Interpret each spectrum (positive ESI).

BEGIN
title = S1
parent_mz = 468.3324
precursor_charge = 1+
117.055, 100 (C5H9O3+)
89.060, 68
95.086, 43 (C7H11+)
109.101, 39 (C8H13+)
133.086, 37
107.086, 35 (C8H11+)
81.070, 30 (C6H9+)
121.101, 26 (C9H13+)
133.101, 24 (C10H13+)
119.086, 23 (C9H11+)
END
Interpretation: Likely formula C26H42O6 ([M+NH4]+, ion C26H46NO6+). RT 660 s.

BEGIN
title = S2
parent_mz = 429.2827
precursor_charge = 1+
117.055, 100 (C5H9O3+)
118.058, 27
300.153, 14
121.065, 10 (C8H9O+)
165.091, 10 (C10H13O2+)
299.149, 8
87.044, 8 (C4H7O2+)
166.095, 7
278.220, 6
122.068, 5
END
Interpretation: [M+Na]+ of C21H42O7; a weak lead is CCCCCCCCCCOCCOCCOCCOCCOCC(=O)OC or something close to it. Likely class: Carboxylic acids and derivatives. This ion alone may not settle the call. RT 646 s.

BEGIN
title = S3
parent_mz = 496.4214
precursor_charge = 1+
89.060, 100
117.055, 75 (C5H9O3+)
133.086, 38
85.101, 35 (C6H13+)
117.091, 26 (C6H13O2+)
229.217, 14 (C14H29O2+)
479.396, 14 (C26H55O7+ (NH3 lost))
177.113, 13
113.133, 10 (C8H17+)
97.101, 10 (C7H13+)
END
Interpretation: [M+NH4]+ of C26H54O7; a weak lead is 3,6,9,12,15,18-Hexaoxadotriacontan-1-ol, CCCCCCCCCCCCCCOCCOCCOCCOCCOCCOCCO or something close to it. Likely class: Organooxygen compounds. RT 669 s.
Ranked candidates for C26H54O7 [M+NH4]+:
- 0.41 3,6,9,12,15,18-Hexaoxadotriacontan-1-ol, CCCCCCCCCCCCCCOCCOCCOCCOCCOCCOCCO
- 0.59 none of these

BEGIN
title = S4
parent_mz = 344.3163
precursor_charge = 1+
106.086, 100 (C4H12NO2+)
88.076, 49 (C4H10NO+)
283.264, 19 (C18H35O2+ (C2H7NO lost))
344.316, 15 (C20H42NO3+ precursor)
326.306, 4
89.060, 3
133.086, 2
END
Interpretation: Likely N,N-bis(2-hydroxyethyl)hexadecanamide, CCCCCCCCCCCCCCCC(=O)N(CCO)CCO or a close isomer (C20H41NO3, [M+H]+). Likely class: Fatty Acyls. RT 655 s.
Ranked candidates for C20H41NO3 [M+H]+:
- 0.78 N,N-bis(2-hydroxyethyl)hexadecanamide, CCCCCCCCCCCCCCCC(=O)N(CCO)CCO
- 0.22 none of these

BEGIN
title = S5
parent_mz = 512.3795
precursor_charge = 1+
117.055, 100 (C5H9O3+)
89.060, 34 (C4H9O2+)
133.086, 18 (C6H13O3+)
85.101, 17 (C6H13+)
161.081, 10 (C7H13O4+)
177.112, 6 (C8H17O4+)
512.383, 6 (C25H54NO9+ precursor)
355.197, 4 (C15H31O9+)
229.217, 3
117.091, 3
END
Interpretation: Likely CCCCCCCCCCOCCOCCOCCOCCOCCOCCOCC(=O)OC or a close isomer (C25H50O9, [M+NH4]+). Likely class: Carboxylic acids and derivatives. RT 642 s.
Ranked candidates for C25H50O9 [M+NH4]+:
- 0.74 CCCCCCCCCCOCCOCCOCCOCCOCCOCCOCC(=O)OC
- 0.26 none of these

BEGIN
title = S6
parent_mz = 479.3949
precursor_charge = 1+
117.091, 100 (C6H13O2+)
95.086, 61 (C7H11+)
81.070, 50 (C6H9+)
97.101, 49 (C7H13+)
107.086, 43 (C8H11+)
109.101, 42 (C8H13+)
399.308, 37
121.101, 36 (C9H13+)
89.060, 36
93.070, 36 (C7H9+)
END
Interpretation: Likely formula C26H54O7 ([M+H]+, ion C26H55O7+). Likely class: Organooxygen compounds. A better scan would help confirm this. RT 674 s.
Ranked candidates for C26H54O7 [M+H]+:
- 0.16 CCCCCCCCOC(C)COC(C)COC(C)COC(C)COC(C)COC(C)CO
- 0.08 CCCCCCCCOCC(C)OCC(C)OCC(C)OCC(C)OCC(C)OCC(C)O (in silico)
- 0.76 none of these

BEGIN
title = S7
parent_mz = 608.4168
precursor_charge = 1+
277.180, 100 (C17H25O3+)
419.280, 69 (C25H39O5+)
139.076, 43 (C8H11O2+)
265.180, 38 (C16H25O3+)
165.091, 26 (C10H13O2+)
137.096, 22 (C9H13O+)
121.065, 16 (C8H9O+)
111.081, 13 (C7H11O+)
401.269, 10 (C25H37O4+)
459.311, 9 (C28H43O5+)
END
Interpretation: Likely formula C34H54O8 ([M+NH4]+, ion C34H58NO8+). RT 674 s.

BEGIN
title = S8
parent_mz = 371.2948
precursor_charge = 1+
228.132, 100
121.065, 100 (C8H9O+)
371.297, 99 (C25H39O2+ precursor)
227.128, 77
165.091, 63 (C10H13O2+)
122.068, 57
89.060, 53
166.095, 48
95.086, 37 (C7H11+)
85.101, 35 (C6H13+)
END
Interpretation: Composition C25H39O2+; not identified further. Likely class: Steroids and steroid derivatives. RT 643 s.

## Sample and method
Source given for the study: environmental samples
MS platform: Q Exactive
Preparation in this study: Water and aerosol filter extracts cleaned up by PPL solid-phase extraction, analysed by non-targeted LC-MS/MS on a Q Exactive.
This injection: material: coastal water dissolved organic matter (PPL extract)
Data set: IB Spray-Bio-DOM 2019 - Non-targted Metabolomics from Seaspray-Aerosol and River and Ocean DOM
